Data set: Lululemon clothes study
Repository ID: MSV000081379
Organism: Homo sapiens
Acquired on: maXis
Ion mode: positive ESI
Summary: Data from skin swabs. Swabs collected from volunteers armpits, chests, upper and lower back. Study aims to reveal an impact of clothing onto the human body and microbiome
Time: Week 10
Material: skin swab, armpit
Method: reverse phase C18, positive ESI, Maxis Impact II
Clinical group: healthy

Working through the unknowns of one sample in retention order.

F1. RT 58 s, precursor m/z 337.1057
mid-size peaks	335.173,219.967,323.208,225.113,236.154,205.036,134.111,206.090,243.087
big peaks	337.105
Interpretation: Ion formula probably C18H18NaO5+. This ion alone may not settle the call.

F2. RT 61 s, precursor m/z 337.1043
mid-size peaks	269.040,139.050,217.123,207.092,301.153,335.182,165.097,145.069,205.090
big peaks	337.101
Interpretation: Ion formula probably C18H18NaO5+. This ion alone may not settle the call.

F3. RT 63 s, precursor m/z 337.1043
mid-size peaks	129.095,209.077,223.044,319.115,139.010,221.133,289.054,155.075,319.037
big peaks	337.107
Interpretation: Composition C18H18NaO5+; not identified further. This ion alone may not settle the call.

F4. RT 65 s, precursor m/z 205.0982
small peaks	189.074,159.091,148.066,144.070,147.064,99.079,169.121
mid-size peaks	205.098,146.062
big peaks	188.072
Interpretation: Ion C11H13N2O2+, likely [M+H]+ of C11H12N2O2; structure open. This scan alone may not settle the call.
Peak assignments: m/z 146.062 C9H8NO+ (loss of C2H5NO); m/z 159.091 C10H11N2+ (loss of CH2O2); m/z 188.072 C11H10NO2+ (loss of NH3); m/z 205.098 C11H13N2O2+ (precursor)
Candidates for C11H12N2O2 [M+H]+, with the chance of each: 2-(1H-indol-3-ylmethylamino)acetic acid, O=C(O)CNCc1c[nH]c2ccccc12: 0.39; Tryptophan, NC(Cc1c[nH]c2ccccc12)C(=O)O: 0.13; none of these: 0.48

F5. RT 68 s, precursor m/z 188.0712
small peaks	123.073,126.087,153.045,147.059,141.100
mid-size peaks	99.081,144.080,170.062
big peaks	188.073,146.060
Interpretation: Composition C11H10NO2+; not identified further.

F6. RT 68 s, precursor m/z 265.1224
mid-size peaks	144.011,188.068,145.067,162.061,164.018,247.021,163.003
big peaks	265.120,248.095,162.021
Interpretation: Ion formula probably C10H21N2O4S+. This scan alone may not settle the call.
Peak assignments: m/z 144.011 C5H6NO2S+; m/z 145.067 C7H13OS+; m/z 162.021 C5H8NO3S+; m/z 248.095 C10H18NO4S+ (loss of NH3); m/z 265.120 C10H21N2O4S+ (precursor)

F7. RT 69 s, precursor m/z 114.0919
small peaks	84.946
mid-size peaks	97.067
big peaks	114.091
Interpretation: Composition C6H12NO+; not identified further. This scan alone may not settle the call.

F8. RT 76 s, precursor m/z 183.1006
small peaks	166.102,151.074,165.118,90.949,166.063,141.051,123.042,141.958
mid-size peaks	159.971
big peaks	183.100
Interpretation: Ion formula probably C10H15O3+. This scan alone may not settle the call.

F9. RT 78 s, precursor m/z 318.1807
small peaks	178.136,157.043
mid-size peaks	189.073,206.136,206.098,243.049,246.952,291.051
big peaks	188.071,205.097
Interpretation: Ion formula probably C17H24N3O3+.
Peak assignments: m/z 188.071 C11H10NO2+; m/z 205.097 C11H13N2O2+
Candidates for C17H23N3O3 [M+H]+, with the chance of each: H-ile-trp-oh, CCC(C)C(N)C(=O)NC(Cc1c[nH]c2ccccc12)C(=O)O: 0.07; 2-(6-aminohexanoylamino)-3-(1H-indol-3-yl)propanoic acid, NCCCCCC(=O)NC(Cc1c[nH]c2ccccc12)C(=O)O (in silico): 0.03; none of these: 0.90

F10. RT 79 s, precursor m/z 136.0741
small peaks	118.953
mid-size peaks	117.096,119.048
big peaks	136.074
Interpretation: Ion formula probably C6H11NNaO+. This scan alone may not settle the call.

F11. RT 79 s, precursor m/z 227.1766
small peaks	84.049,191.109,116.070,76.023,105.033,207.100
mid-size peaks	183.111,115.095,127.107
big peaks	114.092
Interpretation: Composition C12H23N2O2+; not identified further. This scan alone may not settle the call.
Peak assignments: m/z 105.033 C7H5O+; m/z 114.092 C6H12NO+; m/z 116.070 C5H10NO2+; m/z 183.111 C9H15N2O2+ (loss of C3H8)

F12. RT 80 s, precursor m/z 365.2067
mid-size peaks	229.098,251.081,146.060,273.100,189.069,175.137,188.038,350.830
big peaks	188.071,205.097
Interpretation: Ranked ion formulas (unconfirmed): C19H29N2O5+ (score 0.10, explains 70%).

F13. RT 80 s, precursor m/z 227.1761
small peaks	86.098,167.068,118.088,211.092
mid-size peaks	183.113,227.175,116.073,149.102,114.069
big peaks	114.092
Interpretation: Ion formula probably C12H23N2O2+.
Peak assignments: m/z 86.098 C5H12N+; m/z 114.092 C6H12NO+; m/z 118.088 C5H12NO2+; m/z 183.113 C9H15N2O2+ (loss of C3H8); m/z 227.175 C12H23N2O2+ (precursor)

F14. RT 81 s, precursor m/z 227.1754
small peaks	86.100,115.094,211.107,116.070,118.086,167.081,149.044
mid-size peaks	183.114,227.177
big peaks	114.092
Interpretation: Ion formula probably C12H23N2O2+.
Peak assignments: m/z 114.092 C6H12NO+; m/z 116.070 C5H10NO2+; m/z 118.086 C5H12NO2+; m/z 183.114 C9H15N2O2+ (loss of C3H8); m/z 227.177 C12H23N2O2+ (precursor)

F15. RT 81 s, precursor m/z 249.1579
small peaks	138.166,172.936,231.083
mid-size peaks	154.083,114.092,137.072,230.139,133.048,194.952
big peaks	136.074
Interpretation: Composition C12H22N2NaO2+; not identified further. This scan alone may not settle the call.
Peak assignments: m/z 114.092 C6H12NO+; m/z 137.072 C7H9N2O+; m/z 154.083 C6H13NNaO2+ (loss of C6H9N)

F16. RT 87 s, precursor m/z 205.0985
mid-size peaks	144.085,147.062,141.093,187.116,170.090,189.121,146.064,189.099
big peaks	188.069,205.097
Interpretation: Ion formula probably C11H13N2O2+. Much of the strong signal is not assigned to this ion.

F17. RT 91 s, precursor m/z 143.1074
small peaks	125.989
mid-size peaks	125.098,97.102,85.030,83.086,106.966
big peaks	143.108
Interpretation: Ion C8H15O2+, likely [M+H]+ of C8H14O2; structure open.

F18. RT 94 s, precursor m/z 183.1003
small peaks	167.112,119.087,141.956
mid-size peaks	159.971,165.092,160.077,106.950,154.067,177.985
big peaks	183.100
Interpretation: Ion formula probably C10H15O3+. This scan alone may not settle the call.

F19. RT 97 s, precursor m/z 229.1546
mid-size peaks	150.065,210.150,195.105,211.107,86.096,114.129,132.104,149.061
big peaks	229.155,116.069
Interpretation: Ion formula probably C11H21N2O3+. This scan alone may not settle the call.

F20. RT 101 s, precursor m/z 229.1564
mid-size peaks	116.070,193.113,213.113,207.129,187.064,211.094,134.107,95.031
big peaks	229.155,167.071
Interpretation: Ion formula probably C11H21N2O3+. This scan alone may not settle the call. Much of the strong signal is not assigned to this ion.

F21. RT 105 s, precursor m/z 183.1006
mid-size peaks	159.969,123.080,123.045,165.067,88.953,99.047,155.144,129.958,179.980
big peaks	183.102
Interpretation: Composition C10H15O3+; not identified further. This scan alone may not settle the call. Much of the strong signal is not assigned to this ion.

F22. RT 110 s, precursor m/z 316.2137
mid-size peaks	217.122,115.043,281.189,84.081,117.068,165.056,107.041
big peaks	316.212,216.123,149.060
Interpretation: Ion formula probably C16H30NO5+. This scan alone may not settle the call.
Peak assignments: m/z 84.081 C5H10N+; m/z 117.068 C9H9+; m/z 149.060 C9H9O2+; m/z 165.056 C9H9O3+; m/z 216.123 C10H18NO4+; m/z 217.122 C14H17O2+ (loss of C2H13NO3); m/z 316.212 C16H30NO5+ (precursor)
Candidates for C16H29NO5 [M+H]+, with the chance of each: COC(=O)CCC(=O)OCCN1C(C)(C)CC(O)CC1(C)C: 0.24; C=C(CC(=O)OC)OOCCN1C(C)(C)CC(O)CC1(C)C: 0.09; COC(=O)CCC(=O)OCCN1C(C)(C)CCC(O)C1(C)C: 0.03; none of these: 0.64

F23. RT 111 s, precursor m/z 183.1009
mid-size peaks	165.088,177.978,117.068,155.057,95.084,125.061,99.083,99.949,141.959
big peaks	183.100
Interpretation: Ion formula probably C10H15O3+.

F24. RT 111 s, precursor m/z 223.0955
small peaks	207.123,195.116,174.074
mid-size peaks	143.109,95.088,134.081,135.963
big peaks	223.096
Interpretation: Ion formula probably C10H16NaO4+. This ion alone may not settle the call.

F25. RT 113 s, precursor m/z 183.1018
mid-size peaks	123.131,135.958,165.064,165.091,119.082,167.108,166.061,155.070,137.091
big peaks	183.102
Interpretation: Ion formula probably C10H15O3+. Much of the strong signal is not assigned to this ion.

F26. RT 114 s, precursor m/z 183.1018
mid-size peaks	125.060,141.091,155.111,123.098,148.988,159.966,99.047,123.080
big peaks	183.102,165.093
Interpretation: Ion C10H15O3+, likely [M+H]+ of C10H14O3; structure open.
Peak assignments: m/z 123.080 C8H11O+ (loss of C2H4O2); m/z 125.060 C7H9O2+ (loss of C3H6O); m/z 141.091 C8H13O2+ (loss of C2H2O); m/z 165.093 C10H13O2+ (loss of H2O); m/z 183.102 C10H15O3+ (precursor)
Candidates for C10H14O3 [M+H]+, with the chance of each: 2-(2-oxopropyl)-3-propan-2-yl-2H-furan-5-one, CC(=O)CC1OC(=O)C=C1C(C)C: 0.12; 3-but-2-enyl-4-ethyloxolane-2,5-dione, CC=CCC1C(=O)OC(=O)C1CC: 0.05; 3-propyl-4-propylideneoxolane-2,5-dione, CCC=C1C(=O)OC(=O)C1CCC: 0.04; none of these: 0.79

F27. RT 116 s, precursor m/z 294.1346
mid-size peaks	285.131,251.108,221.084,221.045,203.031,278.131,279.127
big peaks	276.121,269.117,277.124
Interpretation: Ion formula probably C15H20NO5+. This scan alone may not settle the call. Much of the strong signal is not assigned to this ion.

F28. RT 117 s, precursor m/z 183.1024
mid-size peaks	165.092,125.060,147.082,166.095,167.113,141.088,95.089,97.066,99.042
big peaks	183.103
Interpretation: Ion C10H15O3+, likely [M+H]+ of C10H14O3; structure open.

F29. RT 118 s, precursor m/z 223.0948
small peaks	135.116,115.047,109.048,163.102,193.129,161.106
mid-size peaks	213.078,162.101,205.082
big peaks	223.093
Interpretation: Ion formula probably C10H16NaO4+. This scan alone may not settle the call.

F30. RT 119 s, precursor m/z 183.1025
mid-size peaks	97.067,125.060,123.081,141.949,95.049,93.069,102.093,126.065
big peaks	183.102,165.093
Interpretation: Composition C10H15O3+; not identified further. This scan alone may not settle the call.

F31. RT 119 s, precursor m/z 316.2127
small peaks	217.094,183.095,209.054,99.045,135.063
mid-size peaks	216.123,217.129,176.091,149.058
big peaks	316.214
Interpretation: Ion C16H30NO5+, likely [M+H]+ of C16H29NO5; structure open. This scan alone may not settle the call.
Peak assignments: m/z 99.045 C5H7O2+; m/z 149.058 C9H9O2+; m/z 176.091 C7H14NO4+; m/z 216.123 C10H18NO4+; m/z 316.214 C16H30NO5+ (precursor)
Candidates for C16H29NO5 [M+H]+, with the chance of each: COC(=O)CCC(=O)OCCN1C(C)(C)CC(O)CC1(C)C: 0.29; C=C(CC(=O)OC)OOCCN1C(C)(C)CC(O)CC1(C)C: 0.06; COC(=O)CCC(=O)OCCN1C(C)(C)CCC(O)C1(C)C: 0.04; none of these: 0.61

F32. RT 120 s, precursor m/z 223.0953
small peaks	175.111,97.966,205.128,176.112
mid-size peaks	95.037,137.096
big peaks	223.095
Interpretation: Ion formula probably C10H16NaO4+. This scan alone may not settle the call.

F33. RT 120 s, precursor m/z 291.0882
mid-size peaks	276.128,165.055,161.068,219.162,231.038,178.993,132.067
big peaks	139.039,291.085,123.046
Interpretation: Ion C15H15O6+, likely [M+H]+ of C15H14O6; structure open.

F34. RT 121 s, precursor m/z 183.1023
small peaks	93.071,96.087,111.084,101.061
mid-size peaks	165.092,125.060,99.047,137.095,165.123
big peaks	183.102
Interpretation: Composition C10H15O3+; not identified further.
